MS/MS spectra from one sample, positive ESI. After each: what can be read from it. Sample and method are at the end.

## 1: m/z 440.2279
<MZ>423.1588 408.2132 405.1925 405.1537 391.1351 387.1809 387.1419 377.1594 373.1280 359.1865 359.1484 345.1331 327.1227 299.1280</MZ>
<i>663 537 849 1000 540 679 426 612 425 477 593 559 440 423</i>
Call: C22H34NO8+; most likely C22H30O8 as [M+NH4]+. No structure assigned. Confidence 0.93. Eluted at 6.2 min.
Peak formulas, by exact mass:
m/z 405.1925 C22H29O7+ (loss of H2O + NH3)
m/z 387.1809 C22H27O6+ (loss of 2 H2O + NH3)
m/z 377.1594 C20H25O7+ (loss of C2H9NO)
m/z 359.1865 C21H27O5+ (loss of CH7NO3)
m/z 359.1484 C20H23O6+ (loss of C2H11NO2)
m/z 345.1331 C19H21O6+ (loss of C3H13NO2)
m/z 327.1227 C19H19O5+ (loss of C3H15NO3)

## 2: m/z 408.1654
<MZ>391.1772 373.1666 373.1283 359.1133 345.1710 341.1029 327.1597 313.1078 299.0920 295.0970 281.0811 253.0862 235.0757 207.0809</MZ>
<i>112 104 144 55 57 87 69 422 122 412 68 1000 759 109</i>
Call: C20H26NO8+; most likely C20H22O8 as [M+NH4]+. No structure assigned. Some main peaks are unassigned, so the spectrum may be mixed. Eluted at 6.2 min.

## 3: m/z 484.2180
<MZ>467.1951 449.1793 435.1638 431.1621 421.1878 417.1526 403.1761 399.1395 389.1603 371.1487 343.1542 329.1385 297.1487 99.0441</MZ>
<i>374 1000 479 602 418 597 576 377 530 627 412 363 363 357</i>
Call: C23H34NO10+; most likely C23H30O10 as [M+NH4]+. No structure assigned. Confidence 0.95. Eluted at 6.2 min.
Peak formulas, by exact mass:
m/z 403.1761 C22H27O7+ (loss of CH7NO3)
m/z 389.1603 C21H25O7+ (loss of C2H9NO3)
m/z 371.1487 C21H23O6+ (loss of C2H11NO4)
m/z 343.1542 C20H23O5+ (loss of C3H11NO5)
m/z 99.0441 C5H7O2+

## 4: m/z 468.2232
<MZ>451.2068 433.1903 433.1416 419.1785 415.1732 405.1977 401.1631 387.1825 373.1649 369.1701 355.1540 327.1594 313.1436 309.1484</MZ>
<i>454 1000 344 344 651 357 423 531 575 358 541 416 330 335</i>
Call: C23H34NO9+; most likely C23H30O9 as [M+NH4]+. No structure assigned. Eluted at 6.3 min.

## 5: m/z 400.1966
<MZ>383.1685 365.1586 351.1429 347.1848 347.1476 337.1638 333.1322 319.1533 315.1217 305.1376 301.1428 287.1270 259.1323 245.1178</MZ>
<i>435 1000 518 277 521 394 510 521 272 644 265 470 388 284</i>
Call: Composition C19H30NO8+; not identified further. Eluted at 6.3 min.

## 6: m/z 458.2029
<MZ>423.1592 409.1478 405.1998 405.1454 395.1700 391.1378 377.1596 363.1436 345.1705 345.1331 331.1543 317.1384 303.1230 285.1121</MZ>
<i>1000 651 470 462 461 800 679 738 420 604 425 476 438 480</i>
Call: Composition C21H32NO10+; not identified further. Confidence 1.00. Eluted at 6.3 min.
Peak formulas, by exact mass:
m/z 405.1998 C18H31NO9+•
m/z 395.1700 C20H27O8+ (loss of CH5NO2)
m/z 377.1596 C20H25O7+ (loss of CH7NO3)
m/z 363.1436 C19H23O7+ (loss of C2H9NO3)
m/z 345.1705 C20H25O5+ (loss of CH7NO5)
m/z 345.1331 C19H21O6+ (loss of C2H11NO4)
m/z 331.1543 C19H23O5+ (loss of C2H9NO5)
m/z 317.1384 C18H21O5+ (loss of C3H11NO5)

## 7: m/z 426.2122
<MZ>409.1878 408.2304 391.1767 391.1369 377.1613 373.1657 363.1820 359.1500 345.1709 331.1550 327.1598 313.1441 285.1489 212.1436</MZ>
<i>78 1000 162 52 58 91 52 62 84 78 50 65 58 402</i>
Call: Composition C21H32NO8+; not identified further. Some main peaks are unassigned, so the spectrum may be mixed. Eluted at 6.3 min.

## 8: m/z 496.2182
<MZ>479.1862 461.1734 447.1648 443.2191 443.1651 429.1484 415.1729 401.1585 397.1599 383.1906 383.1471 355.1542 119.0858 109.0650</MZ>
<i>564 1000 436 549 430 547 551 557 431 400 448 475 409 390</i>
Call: C24H34NO10+; most likely C24H30O10 as [M+NH4]+. No structure assigned. Confidence 0.93. Eluted at 6.3 min.
Peak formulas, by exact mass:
m/z 447.1648 C23H27O9+ (loss of CH7NO)
m/z 355.1542 C21H23O5+ (loss of C3H11NO5)
m/z 119.0858 C9H11+
m/z 109.0650 C7H9O+

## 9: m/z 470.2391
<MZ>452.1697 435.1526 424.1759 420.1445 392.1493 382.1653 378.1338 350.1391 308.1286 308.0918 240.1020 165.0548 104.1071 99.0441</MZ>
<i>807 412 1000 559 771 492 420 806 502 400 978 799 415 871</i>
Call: Composition C23H36NO9+; not identified further. A better scan would help confirm this. Eluted at 6.4 min.

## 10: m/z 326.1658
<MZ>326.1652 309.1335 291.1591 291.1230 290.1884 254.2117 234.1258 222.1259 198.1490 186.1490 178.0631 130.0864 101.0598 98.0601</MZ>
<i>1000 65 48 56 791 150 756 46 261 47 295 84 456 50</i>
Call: Neutral losses: HCl to 290.1884. Low-mass fragments fit 101.0598 C5H9O2+, 98.0601 C5H8NO+. Eluted at 6.4 min.

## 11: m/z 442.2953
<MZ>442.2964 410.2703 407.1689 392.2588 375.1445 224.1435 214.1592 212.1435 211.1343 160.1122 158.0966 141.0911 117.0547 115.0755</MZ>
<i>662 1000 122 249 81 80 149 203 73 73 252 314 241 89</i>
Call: Best ion formula, uncertain: C27H40NO4+. Confidence 0.88. Eluted at 6.4 min.
Peak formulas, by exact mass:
m/z 442.2964 C27H40NO4+ (precursor)
m/z 410.2703 C26H36NO3+ (loss of CH4O)
m/z 392.2588 C26H34NO2+ (loss of CH6O2)
m/z 224.1435 C16H18N+
m/z 214.1592 C15H20N+
m/z 212.1435 C15H18N+
m/z 160.1122 C11H14N+
m/z 158.0966 C11H12N+
m/z 141.0911 C8H13O2+
m/z 117.0547 C5H9O3+
m/z 115.0755 C6H11O2+

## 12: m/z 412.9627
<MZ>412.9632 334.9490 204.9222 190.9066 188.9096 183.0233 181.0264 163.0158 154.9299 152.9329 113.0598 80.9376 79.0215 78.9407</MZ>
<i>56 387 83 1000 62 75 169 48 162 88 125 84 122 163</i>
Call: Likely inorganic or metal-containing ion. Confidence 0.80. Eluted at 6.4 min.

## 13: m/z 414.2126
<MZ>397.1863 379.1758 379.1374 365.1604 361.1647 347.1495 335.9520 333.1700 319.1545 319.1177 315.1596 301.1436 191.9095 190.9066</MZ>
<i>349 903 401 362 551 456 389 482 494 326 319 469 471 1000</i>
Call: C20H32NO8+; most likely C20H28O8 as [M+NH4]+. No structure assigned. Confidence 0.99. Eluted at 6.4 min.
Peak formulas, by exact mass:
m/z 397.1863 C20H29O8+ (loss of NH3)
m/z 379.1758 C20H27O7+ (loss of H2O + NH3)
m/z 365.1604 C19H25O7+ (loss of CH7NO)
m/z 361.1647 C20H25O6+ (loss of 2 H2O + NH3)
m/z 347.1495 C19H23O6+ (loss of CH9NO2)
m/z 333.1700 C19H25O5+ (loss of CH7NO3)
m/z 319.1545 C18H23O5+ (loss of C2H9NO3)
m/z 319.1177 C17H19O6+ (loss of C3H13NO2)
m/z 315.1596 C19H23O4+ (loss of CH9NO4)
m/z 301.1436 C18H21O4+ (loss of C2H11NO4)

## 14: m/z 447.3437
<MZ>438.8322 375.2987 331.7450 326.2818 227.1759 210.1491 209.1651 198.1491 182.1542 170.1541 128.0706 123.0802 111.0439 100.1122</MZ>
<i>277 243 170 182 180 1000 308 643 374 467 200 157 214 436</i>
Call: Low-mass fragments fit 170.1541 C10H20NO+, 128.0706 C6H10NO2+, 123.0802 C8H11O+, 111.0439 C6H7O2+, 100.1122 C6H14N+. Ranked ion formulas (unconfirmed): C23H47N2O6+, score 0.27. Eluted at 6.4 min.

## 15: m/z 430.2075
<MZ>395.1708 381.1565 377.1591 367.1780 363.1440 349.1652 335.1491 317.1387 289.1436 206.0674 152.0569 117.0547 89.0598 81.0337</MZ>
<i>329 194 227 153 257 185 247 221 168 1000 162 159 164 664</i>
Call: C20H32NO9+; most likely C20H28O9 as [M+NH4]+. No structure assigned. A better scan would help confirm this. Confidence 0.93. Eluted at 6.4 min.
Peak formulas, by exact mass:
m/z 395.1708 C20H27O8+ (loss of H2O + NH3)
m/z 377.1591 C20H25O7+ (loss of 2 H2O + NH3)
m/z 363.1440 C19H23O7+ (loss of CH9NO2)
m/z 349.1652 C19H25O6+ (loss of CH7NO3)
m/z 335.1491 C18H23O6+ (loss of C2H9NO3)
m/z 317.1387 C18H21O5+ (loss of C2H11NO4)
m/z 289.1436 C17H21O4+ (loss of C3H11NO5)
m/z 117.0547 C5H9O3+
m/z 89.0598 C4H9O2+
m/z 81.0337 C5H5O+

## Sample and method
Source given for the study: Ocean Environmental Samples
Mass spectrometer: Q Exactive
Sample: method: Q Exactive
Dataset: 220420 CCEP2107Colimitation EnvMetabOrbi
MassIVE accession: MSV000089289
